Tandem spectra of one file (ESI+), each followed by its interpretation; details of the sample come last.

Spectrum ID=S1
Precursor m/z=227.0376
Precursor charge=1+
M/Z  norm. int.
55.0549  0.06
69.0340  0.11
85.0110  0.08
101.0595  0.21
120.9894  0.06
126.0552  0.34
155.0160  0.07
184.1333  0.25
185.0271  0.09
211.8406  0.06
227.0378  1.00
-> Losses from the precursor: C2H2O to 185.0271. Low-mass fragments fit 101.0595 C5H9O2+, 69.0340 C4H5O+. RT = 30 s

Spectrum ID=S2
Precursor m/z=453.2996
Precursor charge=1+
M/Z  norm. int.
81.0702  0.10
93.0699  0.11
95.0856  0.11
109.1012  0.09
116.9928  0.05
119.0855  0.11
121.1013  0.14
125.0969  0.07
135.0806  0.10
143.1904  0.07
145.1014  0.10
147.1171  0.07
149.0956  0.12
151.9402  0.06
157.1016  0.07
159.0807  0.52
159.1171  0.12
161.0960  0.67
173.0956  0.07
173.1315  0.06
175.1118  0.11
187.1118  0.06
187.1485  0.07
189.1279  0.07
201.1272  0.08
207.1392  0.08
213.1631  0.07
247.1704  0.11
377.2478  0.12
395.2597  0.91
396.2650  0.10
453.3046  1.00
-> Ranked ion formulas (unconfirmed): C29H41O4+ (85% of fragment height). Under C29H41O4+: fragment formulas: 395.2597 C26H35O3+, 377.2478 C26H33O2+, 247.1704 C16H23O2+, 213.1631 C16H21+, 201.1272 C14H17O+, 189.1279 C13H17O+, 187.1485 C14H19+, 187.1118 C13H15O+, 175.1118 C12H15O+, 173.0956 C12H13O+, 161.0960 C11H13O+, 159.1171 C12H15+, 159.0807 C11H11O+, 157.1016 C12H13+, 149.0956 C10H13O+, 147.1171 C11H15+, 145.1014 C11H13+, 135.0806 C9H11O+, 125.0969 C8H13O+, 121.1013 C9H13+, 119.0855 C9H11+, 109.1012 C8H13+, 95.0856 C7H11+, 93.0699 C7H9+, 81.0702 C6H9+. RT = 260 s

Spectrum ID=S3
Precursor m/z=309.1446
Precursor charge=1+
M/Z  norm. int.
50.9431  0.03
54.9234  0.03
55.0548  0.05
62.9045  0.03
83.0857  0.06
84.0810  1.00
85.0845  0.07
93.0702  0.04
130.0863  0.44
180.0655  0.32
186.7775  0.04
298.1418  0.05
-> Ranked ion formulas (unconfirmed): C15H21N2O5+ (71% of fragment height). If right, neutral C15H20N2O5, [M+H]+. Under C15H21N2O5+: assigned ions: 180.0655 C9H10NO3+, 130.0863 C6H12NO2+, 84.0810 C5H10N+, 83.0857 C6H11+, 55.0548 C4H7+. RT = 175 s

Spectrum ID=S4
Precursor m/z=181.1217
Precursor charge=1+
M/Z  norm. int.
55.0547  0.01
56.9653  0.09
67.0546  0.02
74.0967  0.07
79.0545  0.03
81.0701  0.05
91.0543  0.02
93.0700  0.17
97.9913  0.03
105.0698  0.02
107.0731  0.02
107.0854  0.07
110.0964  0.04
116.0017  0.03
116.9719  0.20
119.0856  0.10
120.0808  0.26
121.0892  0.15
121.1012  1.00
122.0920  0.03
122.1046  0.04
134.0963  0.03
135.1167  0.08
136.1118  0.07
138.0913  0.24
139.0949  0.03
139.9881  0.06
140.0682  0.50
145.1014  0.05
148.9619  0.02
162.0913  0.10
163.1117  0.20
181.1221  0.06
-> Losses from the precursor: H2O to 163.1117, C2H4O2 to 121.1012. Low-mass fragments fit 163.1117 C11H15O+, 138.0913 C8H12NO+, 136.1118 C9H14N+, 135.1167 C10H15+, 121.1012 C9H13+, 120.0808 C8H10N+, 119.0856 C9H11+, 107.0854 C8H11+, 93.0700 C7H9+, 74.0967 C4H12N+. RT = 308 s

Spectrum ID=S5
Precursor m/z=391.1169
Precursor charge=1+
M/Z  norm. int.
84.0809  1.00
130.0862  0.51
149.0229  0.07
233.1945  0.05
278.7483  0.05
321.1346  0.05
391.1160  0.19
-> Ranked ion formulas (unconfirmed): C15H23N2O8S+ (74% of fragment height); C18H20ClN4O4+ (83% of fragment height). Low-mass fragments fit 130.0862 C6H12NO2+, 84.0809 C5H10N+. RT = 172 s

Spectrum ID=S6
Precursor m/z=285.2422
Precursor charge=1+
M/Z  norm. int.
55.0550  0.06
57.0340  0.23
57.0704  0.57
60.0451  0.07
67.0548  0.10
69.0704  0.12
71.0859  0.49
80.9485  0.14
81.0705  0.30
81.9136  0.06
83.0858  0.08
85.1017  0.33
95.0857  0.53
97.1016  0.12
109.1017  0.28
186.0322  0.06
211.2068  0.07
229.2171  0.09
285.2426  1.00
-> Likely formula C17H34O4 ([M+H-H2O]+, ion C17H33O3+). RT = 360 s.
Fragment ions: 285.2426 C17H33O3+ (precursor); 229.2171 C14H29O2+ (C3H4O lost); 211.2068 C14H27O+ (C3H6O2 lost); 109.1017 C8H13+; 97.1016 C7H13+; 95.0857 C7H11+; 85.1017 C6H13+; 83.0858 C6H11+; 81.0705 C6H9+; 71.0859 C5H11+; 69.0704 C5H9+; 67.0548 C5H7+; 57.0704 C4H9+; 57.0340 C3H5O+; 55.0550 C4H7+

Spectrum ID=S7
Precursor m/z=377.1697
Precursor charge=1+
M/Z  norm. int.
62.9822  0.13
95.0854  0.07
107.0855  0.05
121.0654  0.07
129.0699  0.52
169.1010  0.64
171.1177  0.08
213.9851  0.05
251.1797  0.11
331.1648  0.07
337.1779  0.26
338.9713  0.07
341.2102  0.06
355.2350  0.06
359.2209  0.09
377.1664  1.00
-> Ranked ion formulas (unconfirmed): C15H31NaO7P+ (58% of fragment height). If right, neutral C15H31O7P, [M+Na]+. Under C15H31NaO7P+: fragments: 337.1779 C15H30O6P+, 331.1648 C14H29NaO5P+, 171.1177 C13H15+, 169.1010 C13H13+, 129.0699 C10H9+, 121.0654 C8H9O+, 107.0855 C8H11+, 95.0854 C7H11+. Losses from the precursor: CH2O2 to 331.1648. RT = 269 s

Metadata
Sample origin: Rattus norvegicus
Instrument: Q Exactive
Study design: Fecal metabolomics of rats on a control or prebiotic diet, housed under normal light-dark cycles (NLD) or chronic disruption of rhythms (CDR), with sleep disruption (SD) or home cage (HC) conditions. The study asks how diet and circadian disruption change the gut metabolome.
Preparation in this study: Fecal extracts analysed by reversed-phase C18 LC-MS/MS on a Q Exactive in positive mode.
Sample: setting: chronic disruption of rhythms; treatment: control diet; material: feces
Data set: ONR Primary - Rat - fecal
Keywords: ONR, Stool, metabolomics, sleep, GNPS
MassIVE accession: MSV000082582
